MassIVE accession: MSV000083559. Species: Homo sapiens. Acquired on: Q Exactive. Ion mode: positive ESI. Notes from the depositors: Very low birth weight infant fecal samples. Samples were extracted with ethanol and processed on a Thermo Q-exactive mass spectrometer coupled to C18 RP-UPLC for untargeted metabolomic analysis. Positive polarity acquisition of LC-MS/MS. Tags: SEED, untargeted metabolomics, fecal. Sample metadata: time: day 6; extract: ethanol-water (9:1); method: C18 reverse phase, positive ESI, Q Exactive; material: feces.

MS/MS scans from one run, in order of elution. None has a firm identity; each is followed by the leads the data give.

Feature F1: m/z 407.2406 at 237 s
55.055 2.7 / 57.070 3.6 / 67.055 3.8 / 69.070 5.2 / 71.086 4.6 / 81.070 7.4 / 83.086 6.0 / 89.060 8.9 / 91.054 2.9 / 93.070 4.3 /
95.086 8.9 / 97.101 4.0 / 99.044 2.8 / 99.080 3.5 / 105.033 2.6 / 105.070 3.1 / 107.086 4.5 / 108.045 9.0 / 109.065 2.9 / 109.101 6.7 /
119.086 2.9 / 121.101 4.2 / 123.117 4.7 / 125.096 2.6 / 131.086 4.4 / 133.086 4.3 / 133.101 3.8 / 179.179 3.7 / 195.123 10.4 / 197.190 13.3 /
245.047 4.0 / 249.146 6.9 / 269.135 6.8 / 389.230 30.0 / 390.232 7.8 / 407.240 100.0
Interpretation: Best ion formula, uncertain: C21H36NaO6+.
Peak assignments: m/z 55.055 C4H7+; m/z 57.070 C4H9+; m/z 67.055 C5H7+; m/z 69.070 C5H9+; m/z 71.086 C5H11+; m/z 81.070 C6H9+; m/z 83.086 C6H11+; m/z 91.054 C7H7+; m/z 93.070 C7H9+; m/z 95.086 C7H11+; m/z 97.101 C7H13+; m/z 99.044 C5H7O2+; m/z 99.080 C6H11O+; m/z 105.033 C7H5O+; m/z 105.070 C8H9+; m/z 107.086 C8H11+; m/z 109.065 C7H9O+; m/z 109.101 C8H13+; m/z 119.086 C9H11+; m/z 121.101 C9H13+; m/z 123.117 C9H15+; m/z 125.096 C8H13O+; m/z 131.086 C10H11+; m/z 179.179 C13H23+; m/z 195.123 C8H19O5+; m/z 197.190 C13H25O+; m/z 249.146 C13H22NaO3+; m/z 269.135 C12H22NaO5+; m/z 389.230 C21H34NaO5+ loss of H2O; m/z 407.240 C21H36NaO6+ (precursor)

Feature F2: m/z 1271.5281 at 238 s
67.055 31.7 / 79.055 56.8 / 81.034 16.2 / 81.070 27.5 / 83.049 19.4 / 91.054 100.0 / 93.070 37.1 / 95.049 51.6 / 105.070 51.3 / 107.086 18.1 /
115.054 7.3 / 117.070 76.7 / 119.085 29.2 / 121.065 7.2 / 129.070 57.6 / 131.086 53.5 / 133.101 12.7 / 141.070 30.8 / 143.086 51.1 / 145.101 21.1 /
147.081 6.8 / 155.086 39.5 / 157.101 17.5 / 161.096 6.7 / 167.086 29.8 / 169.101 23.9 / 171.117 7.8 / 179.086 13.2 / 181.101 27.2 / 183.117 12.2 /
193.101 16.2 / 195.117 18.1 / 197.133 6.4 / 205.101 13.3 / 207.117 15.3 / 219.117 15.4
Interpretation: By mass alone: 171.117 C13H15+, 169.101 C13H13+, 157.101 C12H13+, 155.086 C12H11+, 145.101 C11H13+, 143.086 C11H11+, 141.070 C11H9+, 131.086 C10H11+, 129.070 C10H9+, 119.085 C9H11+, 117.070 C9H9+, 115.054 C9H7+, 107.086 C8H11+, 105.070 C8H9+, 93.070 C7H9+, 91.054 C7H7+, 81.070 C6H9+, 79.055 C6H7+, 67.055 C5H7+.

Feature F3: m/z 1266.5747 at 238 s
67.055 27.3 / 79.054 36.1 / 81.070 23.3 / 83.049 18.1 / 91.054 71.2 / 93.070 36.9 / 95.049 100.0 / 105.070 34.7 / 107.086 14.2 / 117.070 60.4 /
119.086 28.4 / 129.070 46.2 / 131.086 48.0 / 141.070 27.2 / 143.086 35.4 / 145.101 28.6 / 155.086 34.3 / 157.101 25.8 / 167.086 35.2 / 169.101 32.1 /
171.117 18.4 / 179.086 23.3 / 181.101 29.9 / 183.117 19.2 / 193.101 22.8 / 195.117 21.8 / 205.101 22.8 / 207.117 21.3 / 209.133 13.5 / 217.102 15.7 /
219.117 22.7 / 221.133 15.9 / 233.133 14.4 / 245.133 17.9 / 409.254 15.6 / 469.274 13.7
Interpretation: By mass alone: 171.117 C13H15+, 169.101 C13H13+, 157.101 C12H13+, 155.086 C12H11+, 145.101 C11H13+, 143.086 C11H11+, 141.070 C11H9+, 131.086 C10H11+, 129.070 C10H9+, 119.086 C9H11+, 117.070 C9H9+, 107.086 C8H11+, 105.070 C8H9+, 93.070 C7H9+, 91.054 C7H7+, 81.070 C6H9+, 79.054 C6H7+, 67.055 C5H7+.

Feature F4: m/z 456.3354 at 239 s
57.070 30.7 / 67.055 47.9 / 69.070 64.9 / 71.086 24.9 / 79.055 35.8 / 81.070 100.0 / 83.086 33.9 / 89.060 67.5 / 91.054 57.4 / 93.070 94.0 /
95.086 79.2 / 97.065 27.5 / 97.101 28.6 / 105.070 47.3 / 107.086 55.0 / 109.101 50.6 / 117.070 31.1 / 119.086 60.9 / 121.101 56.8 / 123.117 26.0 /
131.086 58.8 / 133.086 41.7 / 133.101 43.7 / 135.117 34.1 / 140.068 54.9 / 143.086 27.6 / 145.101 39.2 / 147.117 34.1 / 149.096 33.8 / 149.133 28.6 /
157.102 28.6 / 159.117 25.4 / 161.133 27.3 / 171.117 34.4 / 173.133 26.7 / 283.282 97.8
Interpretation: By mass alone: 173.133 C13H17+, 171.117 C13H15+, 161.133 C12H17+, 159.117 C12H15+, 157.102 C12H13+, 149.133 C11H17+, 147.117 C11H15+, 145.101 C11H13+, 143.086 C11H11+, 135.117 C10H15+, 131.086 C10H11+, 123.117 C9H15+, 121.101 C9H13+, 119.086 C9H11+, 117.070 C9H9+, 109.101 C8H13+, 107.086 C8H11+, 105.070 C8H9+, 97.101 C7H13+, 95.086 C7H11+, 93.070 C7H9+, 91.054 C7H7+, 89.060 C4H9O2+, 83.086 C6H11+, 81.070 C6H9+, 79.055 C6H7+, 71.086 C5H11+, 69.070 C5H9+, 67.055 C5H7+, 57.070 C4H9+.

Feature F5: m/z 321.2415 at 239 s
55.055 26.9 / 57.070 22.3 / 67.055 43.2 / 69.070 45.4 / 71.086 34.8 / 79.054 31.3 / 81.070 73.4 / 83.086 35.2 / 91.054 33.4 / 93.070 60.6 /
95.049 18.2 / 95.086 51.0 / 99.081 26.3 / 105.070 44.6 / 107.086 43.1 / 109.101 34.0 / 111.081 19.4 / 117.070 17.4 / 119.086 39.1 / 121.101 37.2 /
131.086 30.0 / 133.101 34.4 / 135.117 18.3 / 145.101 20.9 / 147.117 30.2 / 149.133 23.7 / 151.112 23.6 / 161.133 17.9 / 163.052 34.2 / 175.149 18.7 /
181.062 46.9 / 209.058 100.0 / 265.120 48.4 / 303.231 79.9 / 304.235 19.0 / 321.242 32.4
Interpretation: Best ion formula, uncertain: C18H34NaO3+. This ion alone may not settle the call.
Peak assignments: m/z 55.055 C4H7+; m/z 57.070 C4H9+; m/z 67.055 C5H7+; m/z 69.070 C5H9+; m/z 71.086 C5H11+; m/z 79.054 C6H7+; m/z 81.070 C6H9+; m/z 83.086 C6H11+; m/z 91.054 C7H7+; m/z 93.070 C7H9+; m/z 95.049 C6H7O+; m/z 95.086 C7H11+; m/z 99.081 C6H11O+; m/z 105.070 C8H9+; m/z 107.086 C8H11+; m/z 109.101 C8H13+; m/z 111.081 C7H11O+; m/z 117.070 C9H9+; m/z 119.086 C9H11+; m/z 121.101 C9H13+; m/z 131.086 C10H11+; m/z 135.117 C10H15+; m/z 145.101 C11H13+; m/z 147.117 C11H15+; m/z 149.133 C11H17+; m/z 151.112 C10H15O+; m/z 161.133 C12H17+; m/z 175.149 C13H19+; m/z 303.231 C18H32NaO2+ loss of H2O; m/z 321.242 C18H34NaO3+ (precursor)

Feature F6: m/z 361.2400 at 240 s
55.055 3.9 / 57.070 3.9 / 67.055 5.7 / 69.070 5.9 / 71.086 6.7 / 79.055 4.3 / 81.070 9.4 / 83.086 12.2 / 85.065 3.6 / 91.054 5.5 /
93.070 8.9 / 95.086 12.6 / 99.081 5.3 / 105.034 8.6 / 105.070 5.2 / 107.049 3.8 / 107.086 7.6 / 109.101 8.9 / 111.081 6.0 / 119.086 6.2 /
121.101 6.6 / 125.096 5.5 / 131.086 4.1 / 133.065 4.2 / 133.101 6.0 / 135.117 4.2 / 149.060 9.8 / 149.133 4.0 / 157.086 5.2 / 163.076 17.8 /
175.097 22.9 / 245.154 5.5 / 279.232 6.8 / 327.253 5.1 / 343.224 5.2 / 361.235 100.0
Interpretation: Ranked ion formulas (unconfirmed): C19H37O4S+, score 0.24. Mass differences fit H2S to 327.253. By mass alone: 149.133 C11H17+, 135.117 C10H15+, 131.086 C10H11+, 121.101 C9H13+, 119.086 C9H11+, 109.101 C8H13+, 107.086 C8H11+, 105.070 C8H9+, 95.086 C7H11+, 93.070 C7H9+, 91.054 C7H7+, 83.086 C6H11+, 81.070 C6H9+, 79.055 C6H7+, 71.086 C5H11+, 69.070 C5H9+, 67.055 C5H7+, 57.070 C4H9+, 55.055 C4H7+.

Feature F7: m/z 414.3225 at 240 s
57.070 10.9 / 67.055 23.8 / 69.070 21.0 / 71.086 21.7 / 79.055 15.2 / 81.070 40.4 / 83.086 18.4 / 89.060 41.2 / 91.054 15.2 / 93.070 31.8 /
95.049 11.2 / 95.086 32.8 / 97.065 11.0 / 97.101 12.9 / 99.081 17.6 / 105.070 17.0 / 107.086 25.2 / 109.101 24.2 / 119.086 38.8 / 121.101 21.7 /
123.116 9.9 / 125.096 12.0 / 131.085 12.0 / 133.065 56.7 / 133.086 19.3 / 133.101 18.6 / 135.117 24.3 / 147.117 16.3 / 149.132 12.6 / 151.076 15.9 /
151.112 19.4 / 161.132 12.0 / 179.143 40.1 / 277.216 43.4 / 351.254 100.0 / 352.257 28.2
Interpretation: Best ion formula, uncertain: C23H44NO5+. A better scan would help confirm this.
Peak assignments: m/z 57.070 C4H9+; m/z 67.055 C5H7+; m/z 69.070 C5H9+; m/z 71.086 C5H11+; m/z 79.055 C6H7+; m/z 81.070 C6H9+; m/z 83.086 C6H11+; m/z 91.054 C7H7+; m/z 93.070 C7H9+; m/z 95.049 C6H7O+; m/z 95.086 C7H11+; m/z 97.065 C6H9O+; m/z 97.101 C7H13+; m/z 99.081 C6H11O+; m/z 105.070 C8H9+; m/z 107.086 C8H11+; m/z 109.101 C8H13+; m/z 119.086 C9H11+; m/z 121.101 C9H13+; m/z 123.116 C9H15+; m/z 125.096 C8H13O+; m/z 131.085 C10H11+; m/z 133.065 C9H9O+; m/z 135.117 C10H15+; m/z 147.117 C11H15+; m/z 149.132 C11H17+; m/z 151.076 C9H11O2+; m/z 151.112 C10H15O+; m/z 161.132 C12H17+; m/z 179.143 C12H19O+; m/z 351.254 C21H35O4+ loss of C2H9NO

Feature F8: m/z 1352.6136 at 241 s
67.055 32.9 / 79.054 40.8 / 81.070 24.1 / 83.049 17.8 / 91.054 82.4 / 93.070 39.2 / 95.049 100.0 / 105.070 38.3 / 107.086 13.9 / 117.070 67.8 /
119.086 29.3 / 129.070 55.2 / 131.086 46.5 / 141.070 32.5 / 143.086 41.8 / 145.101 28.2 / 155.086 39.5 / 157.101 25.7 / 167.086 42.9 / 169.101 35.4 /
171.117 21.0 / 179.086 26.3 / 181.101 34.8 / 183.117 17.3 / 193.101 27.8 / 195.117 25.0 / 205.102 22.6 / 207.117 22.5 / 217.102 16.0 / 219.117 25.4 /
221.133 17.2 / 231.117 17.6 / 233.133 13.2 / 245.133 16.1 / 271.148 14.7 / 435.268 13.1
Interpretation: By mass alone: 171.117 C13H15+, 169.101 C13H13+, 157.101 C12H13+, 155.086 C12H11+, 145.101 C11H13+, 143.086 C11H11+, 141.070 C11H9+, 131.086 C10H11+, 129.070 C10H9+, 119.086 C9H11+, 117.070 C9H9+, 107.086 C8H11+, 105.070 C8H9+, 93.070 C7H9+, 91.054 C7H7+, 81.070 C6H9+, 79.054 C6H7+, 67.055 C5H7+.
